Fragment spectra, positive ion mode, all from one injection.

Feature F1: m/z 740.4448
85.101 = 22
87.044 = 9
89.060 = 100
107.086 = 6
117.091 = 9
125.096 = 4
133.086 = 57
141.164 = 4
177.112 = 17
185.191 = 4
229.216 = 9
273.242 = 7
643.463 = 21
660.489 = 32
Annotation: Mass differences fit SO3 to 660.489. Small ions: 133.086 C6H13O3+, 117.091 C6H13O2+, 107.086 C8H11+, 89.060 C4H9O2+, 87.044 C4H7O2+, 85.101 C6H13+. Possible markers: 133.086 (polyethylene glycol unit), 89.060 (polyethylene glycol unit). Formula: undetermined. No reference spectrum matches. RT = 324 s

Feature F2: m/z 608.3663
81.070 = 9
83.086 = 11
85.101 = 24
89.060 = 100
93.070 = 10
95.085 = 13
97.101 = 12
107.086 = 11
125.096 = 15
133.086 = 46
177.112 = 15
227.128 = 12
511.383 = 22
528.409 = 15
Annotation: Mass differences fit SO3 to 528.409. Small ions: 133.086 C6H13O3+, 125.096 C8H13O+, 107.086 C8H11+, 97.101 C7H13+, 95.085 C7H11+, 93.070 C7H9+, 89.060 C4H9O2+, 85.101 C6H13+, 83.086 C6H11+, 81.070 C6H9+. Possible markers: 133.086 (polyethylene glycol unit), 89.060 (polyethylene glycol unit). Formula: undetermined. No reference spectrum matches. RT = 318 s

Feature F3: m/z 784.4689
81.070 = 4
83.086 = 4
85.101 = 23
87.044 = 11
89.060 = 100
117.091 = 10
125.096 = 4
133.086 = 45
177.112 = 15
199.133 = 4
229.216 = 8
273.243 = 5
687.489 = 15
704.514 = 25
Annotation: Mass differences fit SO3 to 704.514. Small ions: 133.086 C6H13O3+, 117.091 C6H13O2+, 89.060 C4H9O2+, 87.044 C4H7O2+, 85.101 C6H13+. Possible markers: 133.086 (polyethylene glycol unit), 89.060 (polyethylene glycol unit). Formula: undetermined. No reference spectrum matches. RT = 326 s

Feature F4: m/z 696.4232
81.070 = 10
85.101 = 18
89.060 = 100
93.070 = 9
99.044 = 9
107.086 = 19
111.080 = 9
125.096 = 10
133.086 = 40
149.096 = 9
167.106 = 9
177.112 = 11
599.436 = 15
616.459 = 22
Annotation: Ranked ion formulas (unconfirmed): C37H63NO9P+, score 0.73. If right, neutral C37H62NO9P, [M+H]+. Under C37H63NO9P+: assigned ions: 616.459 C37H62NO6+, 167.106 C10H15O2+, 149.096 C10H13O+, 125.096 C8H13O+, 111.080 C7H11O+, 107.086 C8H11+, 99.044 C5H7O2+, 93.070 C7H9+, 85.101 C6H13+, 81.070 C6H9+. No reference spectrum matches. RT = 323 s

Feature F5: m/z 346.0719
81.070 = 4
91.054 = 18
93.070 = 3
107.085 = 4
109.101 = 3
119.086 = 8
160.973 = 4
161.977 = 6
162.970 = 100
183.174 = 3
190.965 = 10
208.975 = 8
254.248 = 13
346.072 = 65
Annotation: Small ions: 119.086 C9H11+, 91.054 C7H7+. Possible markers: 91.054 (benzyl or tropylium). Ranked ion formulas (unconfirmed): C15H17NNaO5S+, score 0.10. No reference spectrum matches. RT = 328 s

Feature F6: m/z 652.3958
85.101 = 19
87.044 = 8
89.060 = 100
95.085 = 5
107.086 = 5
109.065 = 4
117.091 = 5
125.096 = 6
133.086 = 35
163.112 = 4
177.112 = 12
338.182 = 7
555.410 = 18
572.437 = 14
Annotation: Small ions: 133.086 C6H13O3+, 125.096 C8H13O+, 117.091 C6H13O2+, 89.060 C4H9O2+, 87.044 C4H7O2+, 85.101 C6H13+. Possible markers: 133.086 (polyethylene glycol unit), 89.060 (polyethylene glycol unit). Formula: undetermined. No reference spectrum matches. RT = 320 s

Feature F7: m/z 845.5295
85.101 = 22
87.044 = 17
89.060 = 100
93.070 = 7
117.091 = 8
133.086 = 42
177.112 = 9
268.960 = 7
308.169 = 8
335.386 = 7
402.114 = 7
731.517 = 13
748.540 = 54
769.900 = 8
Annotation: Small ions: 133.086 C6H13O3+, 117.091 C6H13O2+, 93.070 C7H9+, 89.060 C4H9O2+, 87.044 C4H7O2+, 85.101 C6H13+. Possible markers: 133.086 (polyethylene glycol unit), 89.060 (polyethylene glycol unit). Formula: undetermined. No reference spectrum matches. RT = 327 s

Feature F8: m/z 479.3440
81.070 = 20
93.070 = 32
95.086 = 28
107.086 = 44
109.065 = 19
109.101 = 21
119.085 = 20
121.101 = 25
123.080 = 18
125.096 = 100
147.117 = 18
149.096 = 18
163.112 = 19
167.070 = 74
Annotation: Small ions: 163.112 C11H15O+, 149.096 C10H13O+, 147.117 C11H15+, 125.096 C8H13O+, 123.080 C8H11O+, 121.101 C9H13+, 119.085 C9H11+, 109.101 C8H13+, 109.065 C7H9O+, 107.086 C8H11+, 95.086 C7H11+, 93.070 C7H9+, 81.070 C6H9+. Ranked ion formulas (unconfirmed): C22H47N4O7+, score 0.18. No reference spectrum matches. RT = 320 s

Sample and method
Species named by the depositors: Homo sapiens
Instrument: Q Exactive
Setting: house
Extract: ethanol
Material: surface swab
Title: Homechem LCMS data
Keywords: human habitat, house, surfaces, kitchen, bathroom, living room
